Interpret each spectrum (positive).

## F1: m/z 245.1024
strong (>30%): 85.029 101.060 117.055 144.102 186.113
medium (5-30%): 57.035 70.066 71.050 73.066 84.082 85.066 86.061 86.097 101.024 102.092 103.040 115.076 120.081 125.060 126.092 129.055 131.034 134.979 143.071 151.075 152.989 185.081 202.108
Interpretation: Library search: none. No formula scored well. Mass differences fit C2H4O2 to 185.081. Fragments with one fitting formula: 129.055 C6H9O3+, 126.092 C7H12NO+, 125.060 C7H9O2+, 120.081 C8H10N+, 117.055 C5H9O3+, 115.076 C6H11O2+, 103.040 C4H7O3+, 102.092 C5H12NO+, 101.060 C5H9O2+, 101.024 C4H5O3+, 86.097 C5H12N+, 86.061 C4H8NO+, 85.066 C5H9O+, 85.029 C4H5O2+, 84.082 C5H10N+. Possible markers: 86.097 (leucine or isoleucine immonium), 84.082 (lysine or pipecolate immonium). Retention time: 216 s.

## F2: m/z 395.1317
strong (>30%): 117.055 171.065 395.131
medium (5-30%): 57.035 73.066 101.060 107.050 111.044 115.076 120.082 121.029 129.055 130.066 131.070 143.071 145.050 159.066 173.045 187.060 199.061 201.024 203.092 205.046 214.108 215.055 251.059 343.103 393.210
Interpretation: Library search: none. No formula scored well. Fragments with one fitting formula: 130.066 C9H8N+, 129.055 C6H9O3+, 120.082 C8H10N+, 117.055 C5H9O3+, 115.076 C6H11O2+, 111.044 C6H7O2+, 107.050 C7H7O+, 101.060 C5H9O2+. Retention time: 214 s.

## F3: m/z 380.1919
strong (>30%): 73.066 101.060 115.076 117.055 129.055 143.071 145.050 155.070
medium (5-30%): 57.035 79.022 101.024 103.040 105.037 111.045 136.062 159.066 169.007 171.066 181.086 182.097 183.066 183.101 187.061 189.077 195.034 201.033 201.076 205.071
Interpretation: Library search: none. Ranked ion formulas (unconfirmed): C16H30NO9+, score 0.66. Assuming C16H30NO9+: main product ions: 205.071 C8H13O6+, 201.076 C9H13O5+, 189.077 C8H13O5+, 187.061 C8H11O5+, 183.101 C10H15O3+, 183.066 C9H11O4+, 182.097 C13H12N+, 181.086 C10H13O3+, 171.066 C8H11O4+, 159.066 C7H11O4+, 155.070 C8H11O3+, 145.050 C6H9O4+, 129.055 C6H9O3+, 117.055 C5H9O3+, 115.076 C6H11O2+, 111.045 C6H7O2+, 103.040 C4H7O3+, 101.060 C5H9O2+, 101.024 C4H5O3+, 73.066 C4H9O+, 57.035 C3H5O+. Retention time: 215 s.

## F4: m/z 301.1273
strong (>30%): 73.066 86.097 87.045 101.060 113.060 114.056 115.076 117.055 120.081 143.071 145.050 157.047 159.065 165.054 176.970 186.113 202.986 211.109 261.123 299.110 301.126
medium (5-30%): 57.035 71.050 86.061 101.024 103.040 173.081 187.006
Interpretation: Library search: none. No formula scored well. Fragments with one fitting formula: 120.081 C8H10N+, 117.055 C5H9O3+, 115.076 C6H11O2+, 114.056 C5H8NO2+, 113.060 C6H9O2+, 103.040 C4H7O3+, 101.060 C5H9O2+, 101.024 C4H5O3+, 87.045 C4H7O2+, 86.097 C5H12N+, 86.061 C4H8NO+. Possible markers: 120.081 (phenylalanine immonium), 86.097 (leucine or isoleucine immonium). Retention time: 216 s.

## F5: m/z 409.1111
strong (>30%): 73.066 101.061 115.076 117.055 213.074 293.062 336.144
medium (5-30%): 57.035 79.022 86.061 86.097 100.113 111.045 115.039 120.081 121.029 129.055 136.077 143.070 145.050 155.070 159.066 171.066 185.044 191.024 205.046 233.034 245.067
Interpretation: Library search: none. Ranked ion formulas (unconfirmed): C13H22N4O9P+, score 0.19. Fragments with one fitting formula: 136.077 C8H10NO+, 129.055 C6H9O3+, 120.081 C8H10N+, 117.055 C5H9O3+, 115.076 C6H11O2+, 115.039 C5H7O3+, 111.045 C6H7O2+, 101.061 C5H9O2+, 100.113 C6H14N+, 86.097 C5H12N+, 86.061 C4H8NO+. Retention time: 216 s.

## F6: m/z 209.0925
strong (>30%): 120.081 [C8H10N+ phenylalanine immonium] 166.086 [C9H12NO2+ loss of HNCO]
medium (5-30%): 121.085 163.087 [C9H11N2O+ loss of CH2O2]
weak (<5%): 70.066 86.097 131.050 135.081 149.060 167.090
Interpretation: Likely N-carbamoylphenylalanine, NC(=O)NC(Cc1ccccc1)C(=O)O (C10H12N2O3, [M+H]+). Class: Carboxylic acids and derivatives. Confidence 0.75. Retention time: 217 s.
Ranked candidates for C10H12N2O3 [M+H]+: 0.75 N-carbamoylphenylalanine, NC(=O)NC(Cc1ccccc1)C(=O)O; 0.25 none of these

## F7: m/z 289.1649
strong (>30%): 73.066 [C4H9O+] 99.045 [C5H7O2+ loss of C9H18O4] 117.055 [C5H9O3+ loss of C9H16O3] 145.050 [C6H9O4+ loss of C8H16O2]
medium (5-30%): 57.035 [C3H5O+] 71.050 [C4H7O+] 86.061 100.048 101.024 [C4H5O3+ loss of C10H20O3] 101.060 [C5H9O2+ loss of C9H16O4] 113.060 [C6H9O2+ loss of C8H16O4] 118.058 127.039 [C6H7O3+ loss of C8H18O3] 143.071 171.102 [C9H15O3+ loss of C5H10O3] 199.097 [C10H15O4+ loss of C4H10O2] 217.071 [C9H13O6+ loss of C5H12] 217.107 [C10H17O5+ loss of C4H8O] 289.164 [C14H25O6+ precursor]
weak (<5%): 61.030 74.069 87.045 95.050 115.039 127.076 129.055 146.053 159.065
Interpretation: Tentative composition C14H25O6+. Confidence 0.65. Retention time: 220 s.

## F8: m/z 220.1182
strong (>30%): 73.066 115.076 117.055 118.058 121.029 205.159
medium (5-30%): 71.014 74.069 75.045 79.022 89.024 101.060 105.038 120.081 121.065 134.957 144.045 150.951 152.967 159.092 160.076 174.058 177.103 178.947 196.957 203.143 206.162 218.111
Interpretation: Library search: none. No formula scored well. Fragments with one fitting formula: 117.055 C5H9O3+, 115.076 C6H11O2+, 101.060 C5H9O2+, 89.024 C3H5O3+, 75.045 C3H7O2+. Retention time: 217 s.

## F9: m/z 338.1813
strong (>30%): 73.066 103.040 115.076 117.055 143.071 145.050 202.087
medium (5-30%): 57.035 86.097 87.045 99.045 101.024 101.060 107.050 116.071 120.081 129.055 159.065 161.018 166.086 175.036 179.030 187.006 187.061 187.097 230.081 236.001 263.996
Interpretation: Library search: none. Ranked ion formulas (unconfirmed): C14H28NO8+, score 0.24. Fragments with one fitting formula: 129.055 C6H9O3+, 120.081 C8H10N+, 117.055 C5H9O3+, 116.071 C5H10NO2+, 115.076 C6H11O2+, 107.050 C7H7O+, 103.040 C4H7O3+, 101.060 C5H9O2+, 101.024 C4H5O3+, 99.045 C5H7O2+, 87.045 C4H7O2+, 86.097 C5H12N+. Possible markers: 120.081 (phenylalanine immonium). Retention time: 216 s.

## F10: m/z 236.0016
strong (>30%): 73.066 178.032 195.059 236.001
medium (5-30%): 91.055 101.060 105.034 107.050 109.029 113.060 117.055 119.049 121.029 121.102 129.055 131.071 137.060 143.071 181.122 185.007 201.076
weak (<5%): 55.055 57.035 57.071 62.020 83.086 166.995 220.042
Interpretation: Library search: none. No formula scored well. Fragments with one fitting formula: 109.029 C6H5O2+. Retention time: 215 s.

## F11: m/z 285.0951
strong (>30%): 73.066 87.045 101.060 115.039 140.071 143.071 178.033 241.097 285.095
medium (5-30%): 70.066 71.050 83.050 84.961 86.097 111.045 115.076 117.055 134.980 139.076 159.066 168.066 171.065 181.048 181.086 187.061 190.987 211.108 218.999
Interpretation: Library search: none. No formula scored well. Fragments with one fitting formula: 140.071 C7H10NO2+, 117.055 C5H9O3+, 115.076 C6H11O2+, 115.039 C5H7O3+, 111.045 C6H7O2+, 101.060 C5H9O2+, 87.045 C4H7O2+. Retention time: 219 s.

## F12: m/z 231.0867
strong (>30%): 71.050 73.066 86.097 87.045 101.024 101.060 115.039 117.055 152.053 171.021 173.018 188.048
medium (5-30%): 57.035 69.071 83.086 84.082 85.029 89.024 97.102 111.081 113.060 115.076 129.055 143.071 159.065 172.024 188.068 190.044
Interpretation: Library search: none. No formula scored well. Mass differences fit C6H10O4 to 85.029. Fragments with one fitting formula: 129.055 C6H9O3+, 117.055 C5H9O3+, 115.076 C6H11O2+, 115.039 C5H7O3+, 113.060 C6H9O2+, 111.081 C7H11O+, 101.060 C5H9O2+, 101.024 C4H5O3+, 97.102 C7H13+, 89.024 C3H5O3+, 87.045 C4H7O2+, 85.029 C4H5O2+, 84.082 C5H10N+, 83.086 C6H11+, 69.071 C5H9+. Retention time: 215 s.

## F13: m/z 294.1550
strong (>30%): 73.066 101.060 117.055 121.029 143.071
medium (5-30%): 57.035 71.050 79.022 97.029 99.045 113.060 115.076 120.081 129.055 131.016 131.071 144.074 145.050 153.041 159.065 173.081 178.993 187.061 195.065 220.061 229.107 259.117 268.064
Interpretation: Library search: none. No formula scored well. Fragments with one fitting formula: 131.071 C6H11O3+, 129.055 C6H9O3+, 117.055 C5H9O3+, 115.076 C6H11O2+, 113.060 C6H9O2+, 101.060 C5H9O2+, 99.045 C5H7O2+, 97.029 C5H5O2+. Retention time: 217 s.

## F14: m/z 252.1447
strong (>30%): 73.066 [C4H9O+ loss of C6H13NO5] 105.038 117.055 [C5H9O3+ loss of C5H13NO3] 121.029 [C7H5O2+ loss of C3H17NO4] 136.076 143.071 145.050 217.107 [C10H17O5+ loss of H2O + NH3] 235.108
medium (5-30%): 86.097 88.040 94.066 107.050 [C7H7O+ loss of C3H15NO5] 130.050 131.071 [C6H11O3+ loss of C4H11NO3] 132.012 135.081 [C9H11O+ loss of CH11NO5] 139.076 [C8H11O2+ loss of C2H11NO4] 146.061 151.039 158.045 165.055 174.055 181.086 [C10H13O3+ loss of H9NO3] 182.081 [C9H12NO3+ loss of CH10O3] 192.066 211.144 226.053
Interpretation: Tentative composition C10H22NO6+. The call may need more than this one scan. Confidence 0.62. Retention time: 219 s.

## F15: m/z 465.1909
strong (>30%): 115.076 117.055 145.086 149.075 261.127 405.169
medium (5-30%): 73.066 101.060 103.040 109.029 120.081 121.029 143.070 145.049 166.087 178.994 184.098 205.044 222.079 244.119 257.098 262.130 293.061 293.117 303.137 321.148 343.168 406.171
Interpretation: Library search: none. No formula scored well. Fragments with one fitting formula: 145.086 C7H13O3+, 120.081 C8H10N+, 117.055 C5H9O3+, 115.076 C6H11O2+, 109.029 C6H5O2+, 103.040 C4H7O3+, 101.060 C5H9O2+, 73.066 C4H9O+. Retention time: 218 s.

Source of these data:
Organism: Fusarium fujikuroi
MS platform: Q Exactive
Treatment: unconditioned medium control
Medium: high-nitrogen ICI medium (60 mM NH4NO3)
Material: culture extract
Study: Fusarium
